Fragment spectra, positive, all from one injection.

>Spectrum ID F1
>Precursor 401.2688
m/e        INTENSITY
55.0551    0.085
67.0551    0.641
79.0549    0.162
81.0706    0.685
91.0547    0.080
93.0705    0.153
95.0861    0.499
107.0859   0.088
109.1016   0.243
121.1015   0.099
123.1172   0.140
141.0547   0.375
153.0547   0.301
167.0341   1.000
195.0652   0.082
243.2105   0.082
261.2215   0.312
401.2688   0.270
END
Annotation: Tentatively CCC=CCC=CCC=CCCCCCCCC(=O)c1c(O)cc(OC)cc1O or a related isomer (C25H36O4, [M+H]+). Estimated probability 0.51. CE 27.5.
Assigned peaks: 401.2688: precursor; 261.2215: C18H29O+; 243.2105: C18H27+; 195.0652: C10H11O4+; 167.0341: C8H7O4+; 153.0547: C8H9O3+; 141.0547: C7H9O3+; 123.1172: C9H15+; 121.1015: C9H13+; 109.1016: C8H13+; 107.0859: C8H11+; 95.0861: C7H11+; 93.0705: C7H9+; 91.0547: C7H7+; 81.0706: C6H9+; 79.0549: C6H7+; 67.0551: C5H7+; 55.0551: C4H7+
Structure candidates for C25H36O4 [M+H]+, most likely first: CCC=CCC=CCC=CCCCCCCCC(=O)c1c(O)cc(OC)cc1O 0.22; CCC=CCC=CCC=CCCCCCCCC(=O)c1c(O)cc(O)c(C)c1O 0.05; not listed 0.73

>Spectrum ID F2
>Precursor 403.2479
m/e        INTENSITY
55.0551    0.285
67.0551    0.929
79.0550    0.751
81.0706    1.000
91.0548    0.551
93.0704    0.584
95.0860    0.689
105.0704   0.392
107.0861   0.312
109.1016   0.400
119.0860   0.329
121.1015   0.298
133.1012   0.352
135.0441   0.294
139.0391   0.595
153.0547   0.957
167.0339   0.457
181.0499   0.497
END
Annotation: Likely formula C24H34O5 ([M+H]+, ion C24H35O5+). Estimated probability 0.71. CE 27.5.
Assigned peaks: 181.0499: C9H9O4+; 167.0339: C8H7O4+; 153.0547: C8H9O3+; 139.0391: C7H7O3+; 135.0441: C8H7O2+; 133.1012: C10H13+; 121.1015: C9H13+; 119.0860: C9H11+; 109.1016: C8H13+; 107.0861: C8H11+; 105.0704: C8H9+; 95.0860: C7H11+; 93.0704: C7H9+; 91.0548: C7H7+; 81.0706: C6H9+; 79.0550: C6H7+; 67.0551: C5H7+; 55.0551: C4H7+

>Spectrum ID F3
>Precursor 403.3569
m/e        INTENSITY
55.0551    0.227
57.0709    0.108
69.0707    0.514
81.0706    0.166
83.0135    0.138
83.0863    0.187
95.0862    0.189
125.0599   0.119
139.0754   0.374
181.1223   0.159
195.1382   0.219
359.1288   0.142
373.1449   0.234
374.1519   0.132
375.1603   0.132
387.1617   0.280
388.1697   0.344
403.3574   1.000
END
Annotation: Ion formula probably C27H47O2+. Estimated probability 0.79. CE 27.5.
Assigned peaks: 403.3574: precursor; 195.1382: C12H19O2+; 181.1223: C11H17O2+; 139.0754: C8H11O2+; 125.0599: C7H9O2+; 95.0862: C7H11+; 83.0863: C6H11+; 83.0135: C4H3O2+; 81.0706: C6H9+; 69.0707: C5H9+; 57.0709: C4H9+; 55.0551: C4H7+

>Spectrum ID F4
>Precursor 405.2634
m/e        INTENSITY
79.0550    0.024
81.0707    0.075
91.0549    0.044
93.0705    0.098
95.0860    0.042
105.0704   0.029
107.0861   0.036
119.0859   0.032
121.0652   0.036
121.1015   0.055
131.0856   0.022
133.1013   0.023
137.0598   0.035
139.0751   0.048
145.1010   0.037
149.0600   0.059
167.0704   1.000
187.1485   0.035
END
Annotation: Likely formula C24H36O5 ([M+H]+, ion C24H37O5+). Estimated probability 0.84. CE 27.5.
Assigned peaks: 167.0704: C9H11O3+; 149.0600: C9H9O2+; 139.0751: C8H11O2+; 121.1015: C9H13+; 95.0860: C7H11+; 93.0705: C7H9+; 91.0549: C7H7+; 81.0707: C6H9+

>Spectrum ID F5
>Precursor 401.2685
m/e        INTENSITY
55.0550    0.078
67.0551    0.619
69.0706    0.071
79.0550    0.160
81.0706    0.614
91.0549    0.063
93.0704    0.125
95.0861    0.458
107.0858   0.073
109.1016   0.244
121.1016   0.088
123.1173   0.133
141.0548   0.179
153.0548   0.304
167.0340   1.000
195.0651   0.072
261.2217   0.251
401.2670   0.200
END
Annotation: Tentatively CCC=CCC=CCC=CCCCCCCCC(=O)c1c(O)cc(OC)cc1O or a related isomer (C25H36O4, [M+H]+). Estimated probability 0.51. CE 27.5.
Assigned peaks: 401.2670: precursor; 261.2217: C18H29O+; 195.0651: C10H11O4+; 167.0340: C8H7O4+; 153.0548: C8H9O3+; 141.0548: C7H9O3+; 123.1173: C9H15+; 121.1016: C9H13+; 109.1016: C8H13+; 107.0858: C8H11+; 95.0861: C7H11+; 93.0704: C7H9+; 91.0549: C7H7+; 81.0706: C6H9+; 79.0550: C6H7+; 69.0706: C5H9+; 67.0551: C5H7+; 55.0550: C4H7+
Structure candidates for C25H36O4 [M+H]+, most likely first: CCC=CCC=CCC=CCCCCCCCC(=O)c1c(O)cc(OC)cc1O 0.22; CCC=CCC=CCC=CCCCCCCCC(=O)c1c(O)cc(O)c(C)c1O 0.05; not listed 0.73

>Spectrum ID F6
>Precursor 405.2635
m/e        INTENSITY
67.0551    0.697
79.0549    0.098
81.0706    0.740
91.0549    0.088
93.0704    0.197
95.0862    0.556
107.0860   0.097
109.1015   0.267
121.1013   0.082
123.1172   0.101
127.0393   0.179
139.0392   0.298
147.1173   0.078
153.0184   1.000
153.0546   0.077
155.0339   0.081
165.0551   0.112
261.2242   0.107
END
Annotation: Likely formula C24H36O5 ([M+H]+, ion C24H37O5+). Estimated probability 0.84. CE 27.5.
Assigned peaks: 165.0551: C9H9O3+; 155.0339: C7H7O4+; 153.0546: C8H9O3+; 153.0184: C7H5O4+; 147.1173: C11H15+; 139.0392: C7H7O3+; 127.0393: C6H7O3+; 123.1172: C9H15+; 121.1013: C9H13+; 109.1015: C8H13+; 107.0860: C8H11+; 95.0862: C7H11+; 93.0704: C7H9+; 91.0549: C7H7+; 81.0706: C6H9+; 79.0549: C6H7+; 67.0551: C5H7+

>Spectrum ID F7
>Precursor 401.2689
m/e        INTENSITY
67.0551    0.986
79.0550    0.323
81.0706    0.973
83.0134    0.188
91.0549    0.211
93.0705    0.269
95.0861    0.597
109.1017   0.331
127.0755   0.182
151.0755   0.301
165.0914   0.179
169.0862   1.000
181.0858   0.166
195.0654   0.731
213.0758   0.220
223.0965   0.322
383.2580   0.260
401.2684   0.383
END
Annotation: Likely formula C25H36O4 ([M+H]+, ion C25H37O4+). Estimated probability 0.83. CE 27.5.
Assigned peaks: 401.2684: precursor; 383.2580: C25H35O3+ (loss of H2O); 223.0965: C12H15O4+; 195.0654: C10H11O4+; 181.0858: C10H13O3+; 169.0862: C9H13O3+; 165.0914: C10H13O2+; 151.0755: C9H11O2+; 127.0755: C7H11O2+; 109.1017: C8H13+; 95.0861: C7H11+; 93.0705: C7H9+; 91.0549: C7H7+; 83.0134: C4H3O2+; 81.0706: C6H9+; 79.0550: C6H7+; 67.0551: C5H7+

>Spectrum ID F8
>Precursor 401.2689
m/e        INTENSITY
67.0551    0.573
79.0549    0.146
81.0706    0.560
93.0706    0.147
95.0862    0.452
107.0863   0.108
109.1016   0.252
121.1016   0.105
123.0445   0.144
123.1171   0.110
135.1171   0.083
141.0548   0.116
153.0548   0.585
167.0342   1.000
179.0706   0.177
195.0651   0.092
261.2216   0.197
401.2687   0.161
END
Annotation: Tentatively CCC=CCC=CCC=CCCCCCCCC(=O)c1c(O)cc(OC)cc1O or a related isomer (C25H36O4, [M+H]+). Estimated probability 0.51. CE 27.5.
Assigned peaks: 401.2687: precursor; 261.2216: C18H29O+; 195.0651: C10H11O4+; 179.0706: C10H11O3+; 167.0342: C8H7O4+; 153.0548: C8H9O3+; 141.0548: C7H9O3+; 135.1171: C10H15+; 123.1171: C9H15+; 123.0445: C7H7O2+; 121.1016: C9H13+; 109.1016: C8H13+; 107.0863: C8H11+; 95.0862: C7H11+; 93.0706: C7H9+; 81.0706: C6H9+; 79.0549: C6H7+; 67.0551: C5H7+
Structure candidates for C25H36O4 [M+H]+, most likely first: CCC=CCC=CCC=CCCCCCCCC(=O)c1c(O)cc(OC)cc1O 0.22; CCC=CCC=CCC=CCCCCCCCC(=O)c1c(O)cc(O)c(C)c1O 0.05; not listed 0.73

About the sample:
Species named by the depositors: Syzygium hancei
MS platform: Q Exactive
Dataset: Reference metabolome of Syzygium hancei, several tissues, redundant spectra removed
